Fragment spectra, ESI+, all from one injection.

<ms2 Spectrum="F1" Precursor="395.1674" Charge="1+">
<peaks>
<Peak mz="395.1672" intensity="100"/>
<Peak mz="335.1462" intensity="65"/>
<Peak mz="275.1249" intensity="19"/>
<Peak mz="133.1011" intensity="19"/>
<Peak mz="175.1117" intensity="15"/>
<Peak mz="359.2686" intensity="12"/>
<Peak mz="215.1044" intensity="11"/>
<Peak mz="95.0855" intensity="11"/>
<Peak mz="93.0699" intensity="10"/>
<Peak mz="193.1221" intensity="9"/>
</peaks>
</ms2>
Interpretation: Mass differences fit C2H4O2 to 335.1462, C6H12O6 to 215.1044. Fragments with one fitting formula: 95.0855 C7H11+, 93.0699 C7H9+. Eluted at 4.5 min.

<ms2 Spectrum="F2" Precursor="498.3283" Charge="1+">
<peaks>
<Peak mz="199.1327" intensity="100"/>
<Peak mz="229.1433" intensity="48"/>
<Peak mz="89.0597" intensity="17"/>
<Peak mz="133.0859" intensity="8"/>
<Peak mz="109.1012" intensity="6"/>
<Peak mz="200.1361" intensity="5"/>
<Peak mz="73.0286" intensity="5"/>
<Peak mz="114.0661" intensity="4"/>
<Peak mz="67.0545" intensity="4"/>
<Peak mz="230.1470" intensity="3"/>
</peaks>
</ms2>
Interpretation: Likely formula C23H44O10 ([M+NH4]+, ion C23H48NO10+). (p = 0.83). Eluted at 4.2 min.
Peaks: m/z 229.1433 C12H21O4+; m/z 199.1327 C11H19O3+; m/z 109.1012 C8H13+; m/z 89.0597 C4H9O2+; m/z 73.0286 C3H5O2+; m/z 67.0545 C5H7+

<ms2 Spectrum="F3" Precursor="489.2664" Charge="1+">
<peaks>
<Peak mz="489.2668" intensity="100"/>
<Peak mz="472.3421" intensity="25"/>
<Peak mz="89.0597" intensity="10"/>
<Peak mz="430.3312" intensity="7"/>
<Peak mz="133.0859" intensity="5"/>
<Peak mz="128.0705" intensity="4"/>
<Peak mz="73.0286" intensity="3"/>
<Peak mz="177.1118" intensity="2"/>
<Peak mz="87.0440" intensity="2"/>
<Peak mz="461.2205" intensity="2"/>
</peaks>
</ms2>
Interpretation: Ion formula probably C22H42NaO10+. This ion alone may not settle the call. Eluted at 4.2 min.

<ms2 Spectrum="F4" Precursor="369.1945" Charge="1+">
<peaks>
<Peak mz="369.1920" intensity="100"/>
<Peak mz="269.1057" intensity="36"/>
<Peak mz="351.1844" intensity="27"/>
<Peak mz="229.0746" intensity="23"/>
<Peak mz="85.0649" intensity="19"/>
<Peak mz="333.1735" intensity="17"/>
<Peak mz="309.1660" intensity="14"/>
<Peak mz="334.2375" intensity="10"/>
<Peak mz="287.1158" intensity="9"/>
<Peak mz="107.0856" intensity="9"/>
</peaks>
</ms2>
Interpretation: Candidate ion formulas, none certain: C17H29N4O3S+ 0.53; C16H35O5P2+ 0.19. If right, neutral C17H28N4O3S, [M+H]+. Under C17H29N4O3S+: fragments: 351.1844 C17H27N4O2S+, 333.1735 C17H25N4OS+, 287.1158 C11H19N4O3S+, 269.1057 C11H17N4O2S+, 229.0746 C8H13N4O2S+, 107.0856 C8H11+, 85.0649 C5H9O+. Mass differences fit H2O to 351.1844, 2 H2O to 333.1735. Eluted at 4.4 min.

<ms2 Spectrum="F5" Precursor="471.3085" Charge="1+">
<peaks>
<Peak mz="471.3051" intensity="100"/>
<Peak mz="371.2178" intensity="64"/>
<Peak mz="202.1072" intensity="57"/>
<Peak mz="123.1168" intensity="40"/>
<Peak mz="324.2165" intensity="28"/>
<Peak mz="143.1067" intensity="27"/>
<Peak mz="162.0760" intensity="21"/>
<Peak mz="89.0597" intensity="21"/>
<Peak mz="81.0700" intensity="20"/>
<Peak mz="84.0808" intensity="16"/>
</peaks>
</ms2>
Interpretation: Ion formula probably C24H43N2O7+. This scan alone may not settle the call. (p = 0.60). Eluted at 4.5 min.
Peaks: m/z 471.3051 C24H43N2O7+ precursor; m/z 371.2178 C18H31N2O6+; m/z 324.2165 C18H30NO4+; m/z 202.1072 C9H16NO4+; m/z 162.0760 C6H12NO4+; m/z 143.1067 C8H15O2+; m/z 123.1168 C9H15+; m/z 84.0808 C5H10N+; m/z 81.0700 C6H9+

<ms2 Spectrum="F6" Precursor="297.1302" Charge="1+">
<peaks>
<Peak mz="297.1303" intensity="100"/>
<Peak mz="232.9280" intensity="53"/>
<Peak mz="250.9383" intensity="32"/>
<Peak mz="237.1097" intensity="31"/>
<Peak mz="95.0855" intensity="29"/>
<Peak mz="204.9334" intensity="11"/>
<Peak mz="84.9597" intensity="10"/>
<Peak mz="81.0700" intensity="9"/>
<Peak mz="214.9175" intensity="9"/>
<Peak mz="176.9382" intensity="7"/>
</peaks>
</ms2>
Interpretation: Ion formula probably C13H22NaO6+. This scan alone may not settle the call. Eluted at 4.4 min.

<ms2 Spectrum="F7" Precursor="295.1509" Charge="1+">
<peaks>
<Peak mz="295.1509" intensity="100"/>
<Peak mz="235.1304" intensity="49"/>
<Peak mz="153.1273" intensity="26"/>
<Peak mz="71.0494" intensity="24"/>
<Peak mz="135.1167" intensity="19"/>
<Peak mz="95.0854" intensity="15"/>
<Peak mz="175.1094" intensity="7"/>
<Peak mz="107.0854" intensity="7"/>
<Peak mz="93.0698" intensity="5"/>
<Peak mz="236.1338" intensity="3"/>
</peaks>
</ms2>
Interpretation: Ion formula probably C14H24NaO5+. This ion alone may not settle the call. (p = 0.89). Eluted at 4.5 min.
Peaks: m/z 295.1509 C14H24NaO5+ precursor; m/z 235.1304 C12H20NaO3+; m/z 175.1094 C10H16NaO+; m/z 153.1273 C10H17O+; m/z 135.1167 C10H15+; m/z 107.0854 C8H11+; m/z 95.0854 C7H11+; m/z 93.0698 C7H9+; m/z 71.0494 C4H7O+

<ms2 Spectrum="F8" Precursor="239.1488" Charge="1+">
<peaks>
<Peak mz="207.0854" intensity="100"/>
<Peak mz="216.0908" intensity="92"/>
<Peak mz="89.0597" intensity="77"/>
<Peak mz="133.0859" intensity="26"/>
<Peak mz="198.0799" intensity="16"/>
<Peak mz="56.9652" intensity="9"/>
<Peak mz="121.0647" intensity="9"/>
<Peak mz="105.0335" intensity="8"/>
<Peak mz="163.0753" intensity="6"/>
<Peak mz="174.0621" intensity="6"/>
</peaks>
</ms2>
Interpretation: The ion is C10H23O6+. This scan alone may not settle the call. Some main peaks are unassigned, so the spectrum may be mixed. Eluted at 4.4 min.

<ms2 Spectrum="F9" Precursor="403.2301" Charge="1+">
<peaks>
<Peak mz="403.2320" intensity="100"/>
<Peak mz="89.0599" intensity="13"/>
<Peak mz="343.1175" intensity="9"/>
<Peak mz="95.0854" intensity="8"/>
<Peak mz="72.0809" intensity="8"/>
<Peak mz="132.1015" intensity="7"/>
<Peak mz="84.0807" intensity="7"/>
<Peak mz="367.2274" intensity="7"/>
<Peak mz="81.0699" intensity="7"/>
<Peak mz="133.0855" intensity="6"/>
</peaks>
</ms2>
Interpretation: Fragments with one fitting formula: 95.0854 C7H11+, 89.0599 C4H9O2+, 84.0807 C5H10N+, 81.0699 C6H9+, 72.0809 C4H10N+. Eluted at 4.4 min.

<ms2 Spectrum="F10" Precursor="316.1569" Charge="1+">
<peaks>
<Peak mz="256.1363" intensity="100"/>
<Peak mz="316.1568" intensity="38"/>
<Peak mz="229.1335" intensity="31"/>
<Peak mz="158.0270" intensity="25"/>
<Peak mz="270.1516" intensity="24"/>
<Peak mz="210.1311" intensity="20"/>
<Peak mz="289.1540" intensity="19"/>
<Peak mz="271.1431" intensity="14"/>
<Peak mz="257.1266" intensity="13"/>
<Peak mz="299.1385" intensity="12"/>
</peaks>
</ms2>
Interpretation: Mass differences fit CH2O2 to 270.1516, C2H4O2 to 256.1363. Eluted at 4.2 min.

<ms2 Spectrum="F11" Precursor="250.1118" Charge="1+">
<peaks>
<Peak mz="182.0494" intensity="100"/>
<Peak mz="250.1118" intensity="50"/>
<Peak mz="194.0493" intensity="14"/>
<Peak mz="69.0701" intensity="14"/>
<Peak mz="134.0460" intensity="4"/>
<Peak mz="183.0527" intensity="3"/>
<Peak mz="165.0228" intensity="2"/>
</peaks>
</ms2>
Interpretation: [M+H]+ of C11H15N5S; best candidate, uncertain: N-(3-methylbut-2-enyl)-2-methylsulfanyl-7H-purin-6-amine, CSc1nc(NCC=C(C)C)c2[nH]cnc2n1. (p = 0.62). Eluted at 4.3 min.
Structure candidates for C11H15N5S [M+H]+, most likely first: N-(3-methylbut-2-enyl)-2-methylsulfanyl-7H-purin-6-amine, CSc1nc(NCC=C(C)C)c2[nH]cnc2n1, p=0.62; something else, p=0.38
Peaks: m/z 250.1118 C11H16N5S+ precursor; m/z 194.0493 C7H8N5S+; m/z 182.0494 C6H8N5S+; m/z 134.0460 C5H4N5+; m/z 69.0701 C5H9+

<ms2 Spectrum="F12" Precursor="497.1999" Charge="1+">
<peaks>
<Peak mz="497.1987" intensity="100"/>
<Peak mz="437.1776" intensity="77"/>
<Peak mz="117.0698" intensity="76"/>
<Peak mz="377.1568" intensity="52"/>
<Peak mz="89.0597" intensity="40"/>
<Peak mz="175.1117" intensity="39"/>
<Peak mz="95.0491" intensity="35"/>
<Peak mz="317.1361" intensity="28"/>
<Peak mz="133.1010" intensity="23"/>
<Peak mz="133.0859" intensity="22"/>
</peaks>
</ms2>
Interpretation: Likely formula C22H34O11 ([M+Na]+, ion C22H34NaO11+). (p = 0.80). Eluted at 4.4 min.
Peaks: m/z 497.1987 C22H34NaO11+ precursor; m/z 437.1776 C20H30NaO9+; m/z 377.1568 C18H26NaO7+; m/z 317.1361 C16H22NaO5+; m/z 175.1117 C12H15O+; m/z 117.0698 C9H9+; m/z 95.0491 C6H7O+; m/z 89.0597 C4H9O2+

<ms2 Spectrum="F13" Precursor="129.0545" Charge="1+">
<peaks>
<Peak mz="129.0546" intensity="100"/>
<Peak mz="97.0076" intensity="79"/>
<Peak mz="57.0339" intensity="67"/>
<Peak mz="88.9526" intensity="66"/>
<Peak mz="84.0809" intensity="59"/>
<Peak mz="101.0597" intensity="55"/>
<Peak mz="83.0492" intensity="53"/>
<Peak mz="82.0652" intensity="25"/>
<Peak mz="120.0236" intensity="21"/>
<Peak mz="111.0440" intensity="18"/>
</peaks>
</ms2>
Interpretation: Mass differences fit H2O to 111.0440, CO to 101.0597, CH2O2 to 83.0492. Fragments with one fitting formula: 111.0440 C6H7O2+, 101.0597 C5H9O2+, 83.0492 C5H7O+, 57.0339 C3H5O+. Eluted at 4.1 min.

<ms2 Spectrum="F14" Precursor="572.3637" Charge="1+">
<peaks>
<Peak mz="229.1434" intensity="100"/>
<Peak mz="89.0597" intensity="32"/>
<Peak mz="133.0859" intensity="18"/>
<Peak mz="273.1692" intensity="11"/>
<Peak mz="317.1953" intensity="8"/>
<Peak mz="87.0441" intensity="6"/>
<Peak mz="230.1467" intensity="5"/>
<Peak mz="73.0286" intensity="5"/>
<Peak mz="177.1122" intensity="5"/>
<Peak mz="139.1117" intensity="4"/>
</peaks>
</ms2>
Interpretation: [M+NH4]+ of C26H50O12; best candidate, uncertain: O=C(CCCCCCCCC(=O)OCCOCCOCCOCCO)OCCOCCOCCOCCO. (p = 0.65). Eluted at 4.3 min.
Structure candidates for C26H50O12 [M+NH4]+, most likely first: O=C(CCCCCCCCC(=O)OCCOCCOCCOCCO)OCCOCCOCCOCCO, p=0.65; something else, p=0.35
Peaks: m/z 273.1692 C14H25O5+; m/z 229.1434 C12H21O4+; m/z 177.1122 C8H17O4+; m/z 89.0597 C4H9O2+; m/z 87.0441 C4H7O2+; m/z 73.0286 C3H5O2+

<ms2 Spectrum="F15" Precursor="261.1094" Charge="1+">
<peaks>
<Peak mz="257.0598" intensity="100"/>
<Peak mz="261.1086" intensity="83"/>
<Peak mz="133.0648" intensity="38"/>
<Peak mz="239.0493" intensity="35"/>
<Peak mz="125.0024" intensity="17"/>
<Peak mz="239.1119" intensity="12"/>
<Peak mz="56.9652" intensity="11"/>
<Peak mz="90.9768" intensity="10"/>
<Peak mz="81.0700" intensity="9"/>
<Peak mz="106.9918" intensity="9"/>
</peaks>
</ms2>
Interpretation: Ion formula probably C13H18NaO4+. This ion alone may not settle the call. Eluted at 4.1 min.

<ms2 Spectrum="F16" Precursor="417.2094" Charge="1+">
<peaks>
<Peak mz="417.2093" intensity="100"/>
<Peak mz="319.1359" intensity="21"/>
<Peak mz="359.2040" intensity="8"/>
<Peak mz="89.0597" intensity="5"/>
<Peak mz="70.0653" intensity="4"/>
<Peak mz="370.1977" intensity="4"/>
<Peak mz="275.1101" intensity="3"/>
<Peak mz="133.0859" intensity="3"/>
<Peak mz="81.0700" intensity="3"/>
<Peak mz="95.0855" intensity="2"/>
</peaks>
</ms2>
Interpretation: Fragments with one fitting formula: 95.0855 C7H11+, 89.0597 C4H9O2+, 81.0700 C6H9+, 70.0653 C4H8N+. Eluted at 4.4 min.

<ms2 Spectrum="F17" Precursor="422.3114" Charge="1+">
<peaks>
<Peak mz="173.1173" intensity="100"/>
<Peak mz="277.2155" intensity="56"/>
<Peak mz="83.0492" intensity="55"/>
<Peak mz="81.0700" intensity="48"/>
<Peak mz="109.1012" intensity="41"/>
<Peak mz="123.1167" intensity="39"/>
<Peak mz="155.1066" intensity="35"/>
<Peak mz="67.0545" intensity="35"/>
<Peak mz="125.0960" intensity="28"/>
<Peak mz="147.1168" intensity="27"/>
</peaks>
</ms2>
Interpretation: Likely the lipid MG 18:1;O3 (C21H40O7, [M+NH4]+). (p = 0.81). Eluted at 4.4 min.
Peaks: m/z 277.2155 C18H29O2+; m/z 173.1173 C9H17O3+; m/z 155.1066 C9H15O2+; m/z 147.1168 C11H15+; m/z 125.0960 C8H13O+; m/z 123.1167 C9H15+; m/z 109.1012 C8H13+; m/z 83.0492 C5H7O+; m/z 81.0700 C6H9+; m/z 67.0545 C5H7+

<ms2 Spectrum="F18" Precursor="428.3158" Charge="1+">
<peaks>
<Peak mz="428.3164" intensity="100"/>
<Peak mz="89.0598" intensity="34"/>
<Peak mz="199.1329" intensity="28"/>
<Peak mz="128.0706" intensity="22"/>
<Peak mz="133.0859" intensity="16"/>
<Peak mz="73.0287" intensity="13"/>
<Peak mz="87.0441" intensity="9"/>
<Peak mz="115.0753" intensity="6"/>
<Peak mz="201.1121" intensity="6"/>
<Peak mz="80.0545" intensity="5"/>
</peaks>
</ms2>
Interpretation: Ion formula probably C27H42NO3+. (p = 0.66). Eluted at 4.1 min.
Structure candidates for C27H41NO3 [M+H]+, most likely first: CC1CCC2CC(=O)N(C1)OC1CC3C4CC=C5CC(O)CCC5(C)C4CCC3(C)C21, p=0.09; CC1CN=C(C(=O)C(C)C2C(O)CC3C4CC=C5CC(O)CCC5(C)C4CCC32C)C1, p=0.03; something else, p=0.88
Peaks: m/z 428.3164 C27H42NO3+ precursor; m/z 199.1329 C11H19O3+; m/z 128.0706 C6H10NO2+; m/z 115.0753 C6H11O2+; m/z 87.0441 C4H7O2+; m/z 73.0287 C3H5O2+

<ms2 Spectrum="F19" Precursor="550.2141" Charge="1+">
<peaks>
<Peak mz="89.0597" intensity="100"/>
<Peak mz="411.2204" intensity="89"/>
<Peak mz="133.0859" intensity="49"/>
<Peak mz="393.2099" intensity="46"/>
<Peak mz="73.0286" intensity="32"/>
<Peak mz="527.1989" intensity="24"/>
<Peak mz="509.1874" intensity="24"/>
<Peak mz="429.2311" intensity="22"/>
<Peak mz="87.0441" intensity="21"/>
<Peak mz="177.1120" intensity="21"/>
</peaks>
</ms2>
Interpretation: Fragments with one fitting formula: 89.0597 C4H9O2+, 87.0441 C4H7O2+, 73.0286 C3H5O2+. Eluted at 4.4 min.

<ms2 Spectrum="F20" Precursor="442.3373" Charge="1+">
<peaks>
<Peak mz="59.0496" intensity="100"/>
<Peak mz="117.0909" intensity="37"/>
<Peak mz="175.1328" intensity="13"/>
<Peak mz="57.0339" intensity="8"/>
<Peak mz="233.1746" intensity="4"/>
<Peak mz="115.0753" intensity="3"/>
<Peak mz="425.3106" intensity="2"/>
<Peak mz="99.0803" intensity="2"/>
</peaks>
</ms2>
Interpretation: Likely PPG (7), CC(O)COC(C)COC(C)COC(C)COC(C)COC(C)COC(C)CO (C21H44O8, [M+NH4]+). (p = 0.86). Eluted at 4.2 min.
Structure candidates for C21H44O8 [M+NH4]+, most likely first: PPG (7), CC(O)COC(C)COC(C)COC(C)COC(C)COC(C)COC(C)CO, p=0.86; CC(O)COCC(C)OCC(C)OCC(C)OCC(C)OCC(C)OCC(C)O, p=0.03; something else, p=0.11
Peaks: m/z 175.1328 C9H19O3+; m/z 117.0909 C6H13O2+; m/z 59.0496 C3H7O+; m/z 57.0339 C3H5O+

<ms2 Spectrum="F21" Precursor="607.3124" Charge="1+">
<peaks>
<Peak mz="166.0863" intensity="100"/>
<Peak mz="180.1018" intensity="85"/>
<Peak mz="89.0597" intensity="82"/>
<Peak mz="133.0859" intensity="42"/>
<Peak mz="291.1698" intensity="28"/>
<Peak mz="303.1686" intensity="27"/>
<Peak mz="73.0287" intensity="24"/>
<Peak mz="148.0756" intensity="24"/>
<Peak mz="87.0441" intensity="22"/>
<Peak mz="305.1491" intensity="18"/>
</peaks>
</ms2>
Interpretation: Likely formula C33H42N4O7 ([M+H]+, ion C33H43N4O7+). (p = 0.88). Eluted at 4.5 min.
Peaks: m/z 305.1491 C16H21N2O4+; m/z 291.1698 C16H23N2O3+; m/z 180.1018 C10H14NO2+; m/z 166.0863 C9H12NO2+; m/z 148.0756 C9H10NO+; m/z 87.0441 C4H7O2+; m/z 73.0287 C3H5O2+

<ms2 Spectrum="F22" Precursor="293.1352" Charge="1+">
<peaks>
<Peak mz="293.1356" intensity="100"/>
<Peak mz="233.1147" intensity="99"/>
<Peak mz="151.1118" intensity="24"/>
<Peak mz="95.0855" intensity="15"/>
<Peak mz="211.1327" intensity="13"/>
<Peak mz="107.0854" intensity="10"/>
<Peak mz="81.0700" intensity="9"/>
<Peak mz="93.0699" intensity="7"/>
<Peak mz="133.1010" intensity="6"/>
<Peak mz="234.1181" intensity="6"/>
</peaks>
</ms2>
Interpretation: Ion formula probably C14H22NaO5+. (p = 0.69). Eluted at 4.4 min.
Peaks: m/z 293.1356 C14H22NaO5+ precursor; m/z 233.1147 C12H18NaO3+; m/z 211.1327 C12H19O3+; m/z 151.1118 C10H15O+; m/z 107.0854 C8H11+; m/z 95.0855 C7H11+; m/z 93.0699 C7H9+; m/z 81.0700 C6H9+

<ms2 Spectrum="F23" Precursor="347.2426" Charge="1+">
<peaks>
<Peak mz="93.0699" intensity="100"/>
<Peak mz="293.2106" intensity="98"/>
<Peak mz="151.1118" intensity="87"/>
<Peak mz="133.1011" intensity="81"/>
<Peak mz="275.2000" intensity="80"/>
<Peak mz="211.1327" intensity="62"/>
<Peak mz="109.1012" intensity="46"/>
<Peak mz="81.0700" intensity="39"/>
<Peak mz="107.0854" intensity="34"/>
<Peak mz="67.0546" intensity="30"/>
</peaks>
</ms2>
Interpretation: A weak lead: FA 18:1;O4, C18H34O6, [M+H]+. (p = 0.56). Eluted at 4.3 min.
Peaks: m/z 293.2106 C18H29O3+; m/z 275.2000 C18H27O2+; m/z 151.1118 C10H15O+; m/z 109.1012 C8H13+; m/z 107.0854 C8H11+; m/z 93.0699 C7H9+; m/z 81.0700 C6H9+; m/z 67.0546 C5H7+

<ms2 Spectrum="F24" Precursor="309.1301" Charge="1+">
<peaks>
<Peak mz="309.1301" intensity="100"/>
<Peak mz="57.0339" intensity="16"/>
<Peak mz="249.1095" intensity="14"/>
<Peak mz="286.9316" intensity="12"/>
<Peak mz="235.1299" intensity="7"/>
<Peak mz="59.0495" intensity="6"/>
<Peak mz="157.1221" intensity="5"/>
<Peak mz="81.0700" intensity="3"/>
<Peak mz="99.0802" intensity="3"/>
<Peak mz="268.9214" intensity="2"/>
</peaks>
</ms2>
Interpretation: Mass differences fit C2H4O2 to 249.1095, C2H2O3 to 235.1299. Fragments with one fitting formula: 81.0700 C6H9+, 59.0495 C3H7O+, 57.0339 C3H5O+. Eluted at 4.2 min.

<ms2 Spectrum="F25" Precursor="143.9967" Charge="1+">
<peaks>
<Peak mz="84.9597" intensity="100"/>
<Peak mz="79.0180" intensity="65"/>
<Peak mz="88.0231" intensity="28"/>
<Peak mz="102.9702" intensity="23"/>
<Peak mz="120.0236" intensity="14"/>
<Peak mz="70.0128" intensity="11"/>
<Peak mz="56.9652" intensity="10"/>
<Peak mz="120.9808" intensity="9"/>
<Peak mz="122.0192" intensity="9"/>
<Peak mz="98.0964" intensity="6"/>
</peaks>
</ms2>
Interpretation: Likely inorganic or metal-containing ion. This scan alone may not settle the call. (p = 0.78). Eluted at 4.2 min.

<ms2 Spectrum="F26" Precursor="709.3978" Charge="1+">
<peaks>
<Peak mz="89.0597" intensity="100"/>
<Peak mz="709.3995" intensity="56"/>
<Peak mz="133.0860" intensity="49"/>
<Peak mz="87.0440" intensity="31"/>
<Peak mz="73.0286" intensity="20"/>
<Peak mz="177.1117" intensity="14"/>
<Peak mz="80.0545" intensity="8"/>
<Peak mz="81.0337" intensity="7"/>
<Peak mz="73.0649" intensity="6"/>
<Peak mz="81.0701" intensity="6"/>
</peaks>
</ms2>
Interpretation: Likely formula C32H62O15 ([M+Na]+, ion C32H62NaO15+). This scan alone may not settle the call. (p = 0.72). Eluted at 4.4 min.
Structure candidates for C32H62O15 [M+Na]+, most likely first: CCCCCCCC(=O)OCCOCCOCCOCCOCCOCCOCCOCCOCCOCCOCCOCC(=O)O, p=0.15; CCCCC(CC)C(=O)OCCOCCOCCOCCOCCOCCOCCOCCOCCOCCOCCOCC(=O)O, p=0.11; something else, p=0.74
Peaks: m/z 709.3995 C32H62NaO15+ precursor; m/z 177.1117 C8H17O4+; m/z 89.0597 C4H9O2+; m/z 87.0440 C4H7O2+; m/z 81.0701 C6H9+; m/z 81.0337 C5H5O+; m/z 73.0649 C4H9O+; m/z 73.0286 C3H5O2+

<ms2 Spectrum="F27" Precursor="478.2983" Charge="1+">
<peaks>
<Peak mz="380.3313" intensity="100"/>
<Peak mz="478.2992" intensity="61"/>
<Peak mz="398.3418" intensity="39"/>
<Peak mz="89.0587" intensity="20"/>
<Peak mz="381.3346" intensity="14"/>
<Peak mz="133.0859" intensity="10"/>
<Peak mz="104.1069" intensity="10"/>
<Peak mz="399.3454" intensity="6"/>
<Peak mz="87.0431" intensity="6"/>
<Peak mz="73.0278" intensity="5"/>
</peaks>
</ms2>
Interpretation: Ion formula probably C27H44NO4S+. (p = 0.63). Eluted at 4.2 min.
Peaks: m/z 478.2992 C27H44NO4S+ precursor; m/z 398.3418 C27H44NO+; m/z 380.3313 C27H42N+; m/z 104.1069 C5H14NO+; m/z 87.0431 C4H7O2+; m/z 73.0278 C3H5O2+

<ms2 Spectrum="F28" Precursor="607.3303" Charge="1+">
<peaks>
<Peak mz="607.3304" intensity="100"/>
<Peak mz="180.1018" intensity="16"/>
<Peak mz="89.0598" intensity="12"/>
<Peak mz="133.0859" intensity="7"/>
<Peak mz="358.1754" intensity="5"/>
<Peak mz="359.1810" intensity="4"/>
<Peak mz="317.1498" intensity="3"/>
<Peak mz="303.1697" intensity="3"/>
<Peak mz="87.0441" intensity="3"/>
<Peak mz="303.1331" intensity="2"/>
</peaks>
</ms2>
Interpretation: Ion formula probably C29H51O13+. This scan alone may not settle the call. Eluted at 4.1 min.

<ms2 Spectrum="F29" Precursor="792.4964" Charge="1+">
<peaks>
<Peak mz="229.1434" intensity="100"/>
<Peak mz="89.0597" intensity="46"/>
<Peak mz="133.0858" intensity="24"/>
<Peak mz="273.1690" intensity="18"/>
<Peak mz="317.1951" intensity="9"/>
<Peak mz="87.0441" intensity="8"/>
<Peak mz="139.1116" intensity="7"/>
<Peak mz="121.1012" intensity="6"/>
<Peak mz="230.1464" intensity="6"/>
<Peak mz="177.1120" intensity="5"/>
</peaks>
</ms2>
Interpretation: Likely formula C36H70O17 ([M+NH4]+, ion C36H74NO17+). (p = 0.83). Eluted at 4.5 min.
Structure candidates for C36H70O17 [M+NH4]+, most likely first: O=C(O)CCCCCCCCC(=O)OCCOCCOCCOCCOCCOCCOCCOCCOCCOCCOCCOCCOCCO (in silico), p=0.10; something else, p=0.90
Peaks: m/z 317.1951 C16H29O6+; m/z 273.1690 C14H25O5+; m/z 229.1434 C12H21O4+; m/z 177.1120 C8H17O4+; m/z 139.1116 C9H15O+; m/z 121.1012 C9H13+; m/z 89.0597 C4H9O2+; m/z 87.0441 C4H7O2+

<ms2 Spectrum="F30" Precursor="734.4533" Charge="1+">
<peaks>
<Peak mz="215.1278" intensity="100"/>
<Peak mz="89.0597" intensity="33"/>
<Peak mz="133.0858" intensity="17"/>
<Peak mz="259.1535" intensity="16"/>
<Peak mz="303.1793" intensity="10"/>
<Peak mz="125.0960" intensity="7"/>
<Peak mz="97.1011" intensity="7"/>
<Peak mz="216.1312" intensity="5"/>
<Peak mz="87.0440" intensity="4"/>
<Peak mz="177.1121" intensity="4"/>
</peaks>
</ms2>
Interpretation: Likely formula C33H64O16 ([M+NH4]+, ion C33H68NO16+). (p = 0.86). Eluted at 4.2 min.
Peaks: m/z 303.1793 C15H27O6+; m/z 259.1535 C13H23O5+; m/z 215.1278 C11H19O4+; m/z 177.1121 C8H17O4+; m/z 125.0960 C8H13O+; m/z 97.1011 C7H13+; m/z 89.0597 C4H9O2+; m/z 87.0440 C4H7O2+

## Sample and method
Species: Homo sapiens
Instrument: Q Exactive
Study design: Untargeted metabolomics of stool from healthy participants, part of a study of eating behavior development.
Clinical group: healthy
Method: C18 RP-UHPLC, Q Exactive, positive mode
Material: stool
Extract: ethanol-water (9:1)
Title: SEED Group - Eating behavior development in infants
Keywords: Metabolomics
